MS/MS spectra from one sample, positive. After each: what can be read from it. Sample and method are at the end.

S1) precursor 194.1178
over 50%: [194.1176 [C11H16NO2+ precursor]; 135.0441 [C8H7O2+ (C3H9N lost)]]
15 to 50%: [58.0656 [C3H8N+]]
up to 4%: [107.0492 [C7H7O+ (C4H9NO lost)]; 136.0480]
ID: Tentatively (4-carboxyphenyl)methyl-trimethylazanium, C[N+](C)(C)Cc1ccc(C(=O)O)cc1 (C11H16NO2, [M]+). Confidence 0.58. RT 3.1 min.
Structure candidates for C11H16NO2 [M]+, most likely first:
- (4-carboxyphenyl)methyl-trimethylazanium, C[N+](C)(C)Cc1ccc(C(=O)O)cc1 58%
- (3-carboxyphenyl)methyl-trimethylazanium, C[N+](C)(C)Cc1cccc(C(=O)O)c1 6%
- none of these 36%

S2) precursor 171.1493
over 50%: [171.1492 [C9H19N2O+ precursor]; 89.0711 [C3H9N2O+ (C6H10 lost)]; 72.0447 [C3H6NO+ (C6H13N lost)]]
15 to 50%: [148.9774; 83.0856 [C6H11+ (C3H8N2O lost)]]
4 to 15%: [130.9670; 148.0185; 88.9530]
up to 4%: [97.0081; 55.0550 [C4H7+]; 89.9402; 120.0241; 125.9615; 107.9503]
ID: C9H19N2O+; most likely C9H18N2O as [M+H]+. No structure assigned. Confidence 0.88. RT 3.1 min.
Structure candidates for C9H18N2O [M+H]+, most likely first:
- 3-Cyclohexyl-1,1-dimethylurea, CN(C)C(=O)NC1CCCCC1 49%
- none of these 51%

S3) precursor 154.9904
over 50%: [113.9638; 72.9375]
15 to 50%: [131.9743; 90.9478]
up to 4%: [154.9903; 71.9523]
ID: Likely inorganic or metal-containing ion. Confidence 0.80. RT 3.1 min.

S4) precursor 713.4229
over 50%: [216.1232 [C10H18NO4+]]
15 to 50%: [84.0808 [C5H10N+]; 123.1168 [C9H15+]; 159.0651 [C7H11O4+]; 298.2014 [C16H28NO4+]; 115.0391 [C5H7O3+]]
4 to 15%: [81.0701 [C6H9+]; 102.0916 [C5H12NO+]; 166.1591 [C11H20N+]; 285.1797; 202.1060; 682.4077]
up to 4%: [57.9096]
ID: Best ion formula, uncertain: C36H61N2O12+. Confidence 0.67. RT 3.2 min.

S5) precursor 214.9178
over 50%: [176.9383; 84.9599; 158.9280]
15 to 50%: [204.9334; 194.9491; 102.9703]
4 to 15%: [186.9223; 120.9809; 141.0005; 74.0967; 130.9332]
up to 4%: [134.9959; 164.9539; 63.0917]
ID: Likely inorganic or metal-containing ion. Confidence 0.80. RT 3.3 min.

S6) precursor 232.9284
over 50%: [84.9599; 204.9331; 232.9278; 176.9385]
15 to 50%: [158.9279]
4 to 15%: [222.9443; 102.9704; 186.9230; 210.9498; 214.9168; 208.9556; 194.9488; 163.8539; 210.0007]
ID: Likely inorganic or metal-containing ion. Confidence 0.80. RT 3.3 min.

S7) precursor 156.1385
over 50%: [72.0811 [C4H10N+ (C5H8O lost)]]
15 to 50%: [57.0704 [C4H9+ (C5H9NO lost)]]
up to 4%: [55.0548; 115.9642; 73.0845]
ID: C9H18NO+; most likely C9H17NO as [M+H]+. No structure assigned. Confidence 0.72. RT 3.3 min.

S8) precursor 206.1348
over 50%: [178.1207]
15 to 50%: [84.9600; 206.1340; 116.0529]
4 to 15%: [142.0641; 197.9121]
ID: Best ion formula, uncertain: C10H18N2NaO+. What was isolated is the M+1 isotope of that ion. Confidence 0.83. RT 3.4 min.

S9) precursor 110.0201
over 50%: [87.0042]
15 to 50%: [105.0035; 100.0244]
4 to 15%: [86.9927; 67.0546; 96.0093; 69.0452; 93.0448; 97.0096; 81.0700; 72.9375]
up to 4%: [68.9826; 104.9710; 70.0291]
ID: Reads as magnesium adduct ion (MgC2H4N3O+). Confidence 0.65. RT 3.4 min.

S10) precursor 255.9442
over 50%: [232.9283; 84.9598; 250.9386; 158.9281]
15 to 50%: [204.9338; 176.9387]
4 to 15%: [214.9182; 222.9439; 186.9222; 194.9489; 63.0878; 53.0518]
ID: Likely inorganic or metal-containing ion. Confidence 0.80. RT 3.4 min.

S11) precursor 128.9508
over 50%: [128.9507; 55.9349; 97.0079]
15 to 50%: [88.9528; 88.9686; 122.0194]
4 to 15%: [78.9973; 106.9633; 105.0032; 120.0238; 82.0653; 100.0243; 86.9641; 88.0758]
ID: Likely inorganic or metal-containing ion. Confidence 0.80. RT 3.5 min.

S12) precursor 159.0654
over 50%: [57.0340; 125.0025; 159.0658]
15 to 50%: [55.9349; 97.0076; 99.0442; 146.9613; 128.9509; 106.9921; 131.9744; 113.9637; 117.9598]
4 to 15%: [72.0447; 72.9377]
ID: Best ion formula, uncertain: C7H11O4+. This scan alone may not settle the call. RT 3.6 min.

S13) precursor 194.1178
over 50%: [194.1177 [C11H16NO2+ precursor]; 135.0441 [C8H7O2+ (C3H9N lost)]]
15 to 50%: [58.0656 [C3H8N+]]
up to 4%: [107.0491 [C7H7O+ (C4H9NO lost)]; 136.0474; 84.9599]
ID: Tentatively (4-carboxyphenyl)methyl-trimethylazanium, C[N+](C)(C)Cc1ccc(C(=O)O)cc1 (C11H16NO2, [M]+). Confidence 0.58. RT 3.6 min.
Structure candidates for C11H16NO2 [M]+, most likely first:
- (4-carboxyphenyl)methyl-trimethylazanium, C[N+](C)(C)Cc1ccc(C(=O)O)cc1 58%
- (3-carboxyphenyl)methyl-trimethylazanium, C[N+](C)(C)Cc1cccc(C(=O)O)c1 6%
- none of these 36%

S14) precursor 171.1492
over 50%: [171.1494 [C9H19N2O+ precursor]; 89.0711 [C3H9N2O+ (C6H10 lost)]; 72.0448 [C3H6NO+ (C6H13N lost)]]
15 to 50%: [148.9773; 83.0858 [C6H11+ (C3H8N2O lost)]; 130.9667]
4 to 15%: [88.9527; 107.9505; 125.9611; 148.0188; 89.9399]
up to 4%: [97.0077; 130.0082; 55.0548]
ID: C9H19N2O+; most likely C9H18N2O as [M+H]+. No structure assigned. Confidence 0.88. RT 3.6 min.
Structure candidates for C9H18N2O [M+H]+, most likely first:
- 3-Cyclohexyl-1,1-dimethylurea, CN(C)C(=O)NC1CCCCC1 49%
- none of these 51%

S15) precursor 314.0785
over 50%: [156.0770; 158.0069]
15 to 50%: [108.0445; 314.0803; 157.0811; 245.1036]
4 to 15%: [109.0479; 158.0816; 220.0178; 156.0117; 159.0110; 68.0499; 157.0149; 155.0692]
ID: Low-mass fragments fit 158.0816 C7H12NO3+, 156.0770 C6H10N3O2+, 108.0445 C6H6NO+, 68.0499 C4H6N+. RT 3.6 min.

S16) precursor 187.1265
over 50%: [88.0217 [C3H6NS+ (C6H13N lost)]]
15 to 50%: [187.1267 [C9H19N2S+ precursor]]
4 to 15%: [83.0858 [C6H11+]; 91.8751]
ID: C9H19N2S+; most likely C9H18N2S as [M+H]+. No structure assigned. Confidence 0.90. RT 3.7 min.
Structure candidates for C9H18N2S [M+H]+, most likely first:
- 3-cyclohexyl-1,1-dimethylthiourea, CN(C)C(=S)NC1CCCCC1 5%
- CSCC(N)=NC1CCCCC1 (in silico) 3%
- N,4-diethyl-4-methyl-1,3-thiazinan-2-imine, CCN=C1NC(C)(CC)CCS1 3%
- none of these 89%

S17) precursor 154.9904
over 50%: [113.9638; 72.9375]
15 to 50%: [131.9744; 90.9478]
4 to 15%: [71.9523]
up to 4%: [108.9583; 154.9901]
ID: Likely inorganic or metal-containing ion. Confidence 0.80. RT 3.7 min.

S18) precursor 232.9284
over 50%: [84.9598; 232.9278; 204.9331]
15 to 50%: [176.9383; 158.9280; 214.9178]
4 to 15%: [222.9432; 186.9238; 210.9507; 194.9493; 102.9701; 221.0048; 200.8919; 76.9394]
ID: Likely inorganic or metal-containing ion. Confidence 0.80. RT 3.8 min.

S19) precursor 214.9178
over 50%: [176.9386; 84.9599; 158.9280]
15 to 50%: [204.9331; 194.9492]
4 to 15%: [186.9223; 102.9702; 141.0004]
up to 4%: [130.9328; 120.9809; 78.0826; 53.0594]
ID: Likely inorganic or metal-containing ion. Confidence 0.80. RT 3.8 min.

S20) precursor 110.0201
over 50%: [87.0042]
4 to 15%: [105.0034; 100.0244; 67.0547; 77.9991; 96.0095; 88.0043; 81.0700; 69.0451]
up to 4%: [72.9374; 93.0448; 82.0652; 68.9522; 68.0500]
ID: Reads as magnesium adduct ion (MgC2H4N3O+). Confidence 0.91. RT 3.9 min.

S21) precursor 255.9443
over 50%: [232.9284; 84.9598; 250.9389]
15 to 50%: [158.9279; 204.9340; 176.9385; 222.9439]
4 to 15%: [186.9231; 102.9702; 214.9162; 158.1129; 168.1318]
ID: Likely inorganic or metal-containing ion. Confidence 0.80. RT 3.9 min.

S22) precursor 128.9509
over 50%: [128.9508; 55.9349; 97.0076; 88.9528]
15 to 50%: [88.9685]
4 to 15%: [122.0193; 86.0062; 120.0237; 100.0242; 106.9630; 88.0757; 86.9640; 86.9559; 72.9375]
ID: Likely inorganic or metal-containing ion. Confidence 0.80. RT 4.0 min.

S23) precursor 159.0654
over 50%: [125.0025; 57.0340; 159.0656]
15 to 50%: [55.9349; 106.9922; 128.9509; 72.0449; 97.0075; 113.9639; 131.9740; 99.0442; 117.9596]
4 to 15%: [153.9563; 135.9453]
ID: Ion formula C7H11O4+; adduct and structure open. This scan alone may not settle the call. RT 4.1 min.

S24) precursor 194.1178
over 50%: [194.1177 [C11H16NO2+ precursor]; 135.0441 [C8H7O2+ (C3H9N lost)]]
15 to 50%: [58.0657 [C3H8N+]]
up to 4%: [84.9598; 136.0477; 107.0492]
ID: Tentatively (4-carboxyphenyl)methyl-trimethylazanium, C[N+](C)(C)Cc1ccc(C(=O)O)cc1 (C11H16NO2, [M]+). Confidence 0.58. RT 4.1 min.
Structure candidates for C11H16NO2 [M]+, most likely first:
- (4-carboxyphenyl)methyl-trimethylazanium, C[N+](C)(C)Cc1ccc(C(=O)O)cc1 58%
- (3-carboxyphenyl)methyl-trimethylazanium, C[N+](C)(C)Cc1cccc(C(=O)O)c1 6%
- none of these 36%

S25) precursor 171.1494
over 50%: [171.1494 [C9H19N2O+ precursor]; 89.0710 [C3H9N2O+ (C6H10 lost)]; 72.0447 [C3H6NO+ (C6H13N lost)]]
15 to 50%: [148.9775; 83.0855 [C6H11+ (C3H8N2O lost)]]
4 to 15%: [130.9667; 148.0187; 88.9527]
up to 4%: [55.0548 [C4H7+]; 125.9610; 89.9396; 97.0073; 130.0076]
ID: C9H19N2O+; most likely C9H18N2O as [M+H]+. No structure assigned. Confidence 0.88. RT 4.1 min.
Structure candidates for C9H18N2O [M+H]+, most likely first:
- 3-Cyclohexyl-1,1-dimethylurea, CN(C)C(=O)NC1CCCCC1 49%
- none of these 51%

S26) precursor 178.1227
over 50%: [178.1222 [C11H16NO+ precursor]; 119.0491 [C8H7O+ (C3H9N lost)]]
15 to 50%: [88.0216; 58.0656 [C3H8N+]]
4 to 15%: [155.9746; 172.9523; 91.0541 [C7H7+ (C4H9NO lost)]; 107.0772; 98.1182; 98.1351; 67.9978]
ID: Ion formula C11H16NO+; adduct and structure open. This scan alone may not settle the call. Confidence 0.98. RT 4.1 min.
Structure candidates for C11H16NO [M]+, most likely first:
- (2-formylphenyl)methyl-trimethylazanium, C[N+](C)(C)Cc1ccccc1C=O 30%
- (3-formylphenyl)methyl-trimethylazanium, C[N+](C)(C)Cc1cccc(C=O)c1 25%
- trimethyl(phenacyl)azanium, C[N+](C)(C)CC(=O)c1ccccc1 9%
- (4-formylphenyl)methyl-trimethylazanium, C[N+](C)(C)Cc1ccc(C=O)cc1 7%
- none of these 29%

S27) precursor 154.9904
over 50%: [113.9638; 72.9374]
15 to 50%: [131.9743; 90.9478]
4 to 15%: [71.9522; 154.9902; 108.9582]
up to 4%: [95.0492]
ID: Likely inorganic or metal-containing ion. Confidence 0.80. RT 4.2 min.

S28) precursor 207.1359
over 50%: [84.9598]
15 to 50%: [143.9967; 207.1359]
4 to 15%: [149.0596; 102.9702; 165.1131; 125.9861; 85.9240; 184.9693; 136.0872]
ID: Ion formula C11H20NaO2+; adduct and structure open. Another ion of the same compound would help confirm this. Some main peaks are unassigned, so the spectrum may be mixed. RT 4.2 min.

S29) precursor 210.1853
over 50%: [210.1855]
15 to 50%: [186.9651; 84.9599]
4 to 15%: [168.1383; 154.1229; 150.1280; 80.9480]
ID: Best ion formula, uncertain: C13H24NO+. This scan alone may not settle the call. RT 4.3 min.

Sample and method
Acquired on: Q Exactive
Run type: blank
Dataset: SEED - Saliva Dataset
